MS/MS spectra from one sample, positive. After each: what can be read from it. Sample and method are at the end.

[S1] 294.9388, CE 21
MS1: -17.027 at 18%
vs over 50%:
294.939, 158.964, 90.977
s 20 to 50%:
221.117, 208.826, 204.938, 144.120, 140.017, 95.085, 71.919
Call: Reads as salt cluster ion (C4H4O8Na5+). Estimated probability 0.96. Retention time: 1740 s.

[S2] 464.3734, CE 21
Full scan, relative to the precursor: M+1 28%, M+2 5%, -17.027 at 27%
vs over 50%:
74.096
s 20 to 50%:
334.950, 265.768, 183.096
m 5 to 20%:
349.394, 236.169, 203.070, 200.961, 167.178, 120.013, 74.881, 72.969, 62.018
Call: Ion formula probably C28H50NO4+. Much of the strong signal is not assigned to this ion. Retention time: 1739 s.

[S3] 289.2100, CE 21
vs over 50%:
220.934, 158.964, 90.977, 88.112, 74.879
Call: Reads as inorganic or metal-containing ion. Estimated probability 0.80. The spectrum may be mixed. Retention time: 1735 s.

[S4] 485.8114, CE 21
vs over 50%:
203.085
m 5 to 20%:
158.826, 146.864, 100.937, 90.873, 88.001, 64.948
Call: Reads as inorganic or metal-containing ion. A better scan would help confirm this. Estimated probability 0.78. Retention time: 1731 s.

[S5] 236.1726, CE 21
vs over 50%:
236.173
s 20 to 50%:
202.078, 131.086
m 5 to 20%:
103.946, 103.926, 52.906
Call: Ion formula probably C15H23O2+. The selected precursor is its M+1 isotope peak. Retention time: 1729 s.

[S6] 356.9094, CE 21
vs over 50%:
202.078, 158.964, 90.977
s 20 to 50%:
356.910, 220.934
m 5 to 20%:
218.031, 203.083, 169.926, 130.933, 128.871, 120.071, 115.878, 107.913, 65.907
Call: Reads as inorganic or metal-containing ion. Estimated probability 0.80. Retention time: 1729 s.

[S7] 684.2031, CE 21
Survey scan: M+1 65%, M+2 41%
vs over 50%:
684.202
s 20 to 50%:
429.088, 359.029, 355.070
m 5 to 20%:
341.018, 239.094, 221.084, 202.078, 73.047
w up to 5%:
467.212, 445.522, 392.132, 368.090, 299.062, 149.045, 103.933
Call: Reads as siloxane background ion. Estimated probability 0.95. Retention time: 1730 s.

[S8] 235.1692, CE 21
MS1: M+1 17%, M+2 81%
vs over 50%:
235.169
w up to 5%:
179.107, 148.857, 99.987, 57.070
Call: Losses from the precursor: C4H8 to 179.107. Likely formula C15H22O2 ([M+H]+, ion C15H23O2+). Estimated probability 0.72. Retention time: 1729 s.
Possible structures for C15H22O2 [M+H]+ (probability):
3,5-Di-tert-butylsalicylaldehyde, CC(C)(C)c1cc(C=O)c(O)c(C(C)(C)C)c1, p=0.26
3,5-Ditert-butyl-4-hydroxybenzaldehyde, CC(C)(C)c1cc(C=O)cc(C(C)(C)C)c1O, p=0.08
something else, p=0.66

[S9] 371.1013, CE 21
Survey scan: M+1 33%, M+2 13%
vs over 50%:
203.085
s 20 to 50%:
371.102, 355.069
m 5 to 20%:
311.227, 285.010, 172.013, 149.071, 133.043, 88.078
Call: Reads as siloxane background ion. Estimated probability 0.95. Retention time: 1732 s.

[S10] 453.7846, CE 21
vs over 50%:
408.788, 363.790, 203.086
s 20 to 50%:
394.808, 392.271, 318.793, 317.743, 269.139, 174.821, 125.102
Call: Reads as inorganic or metal-containing ion. Estimated probability 0.80. The spectrum may be mixed. Retention time: 1736 s.

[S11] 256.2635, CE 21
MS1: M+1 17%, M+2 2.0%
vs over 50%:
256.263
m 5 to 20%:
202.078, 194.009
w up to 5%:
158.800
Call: Ion formula probably C16H34NO+. Retention time: 1730 s.

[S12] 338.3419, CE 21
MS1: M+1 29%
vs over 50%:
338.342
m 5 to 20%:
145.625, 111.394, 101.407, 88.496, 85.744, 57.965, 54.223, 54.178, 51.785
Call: Ion formula probably C22H44NO+. A better scan would help confirm this. Much of the strong signal is not assigned to this ion. Retention time: 1736 s.

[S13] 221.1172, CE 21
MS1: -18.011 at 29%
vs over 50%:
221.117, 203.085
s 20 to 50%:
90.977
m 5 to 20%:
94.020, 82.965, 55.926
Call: Ion formula probably C13H17O3+. Possibly formed in the source. Retention time: 1736 s.

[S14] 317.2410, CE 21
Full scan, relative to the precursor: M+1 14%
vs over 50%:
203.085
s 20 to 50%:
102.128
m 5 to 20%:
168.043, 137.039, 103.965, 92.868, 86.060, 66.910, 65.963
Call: No confident match or formula. Retention time: 1738 s.

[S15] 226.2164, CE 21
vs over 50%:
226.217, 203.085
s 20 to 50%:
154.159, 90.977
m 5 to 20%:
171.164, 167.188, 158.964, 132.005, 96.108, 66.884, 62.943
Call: Ion formula probably C14H28NO+. A better scan would help confirm this. The spectrum may be mixed. Retention time: 1733 s.

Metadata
Organism or sample type: Homo sapiens; human cytomegalovirus
Mass spectrometer: Thermo Orbitrap Exploris 240
Study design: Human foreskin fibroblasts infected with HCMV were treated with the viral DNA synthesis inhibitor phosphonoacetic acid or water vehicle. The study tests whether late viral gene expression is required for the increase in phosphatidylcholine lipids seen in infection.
Method: positive mode, reversed phase C18
Treatment: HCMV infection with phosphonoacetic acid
Time: 72 hours post infection
Dose: 100 ug/mL
Material: cultured primary fibroblast cells
Strain: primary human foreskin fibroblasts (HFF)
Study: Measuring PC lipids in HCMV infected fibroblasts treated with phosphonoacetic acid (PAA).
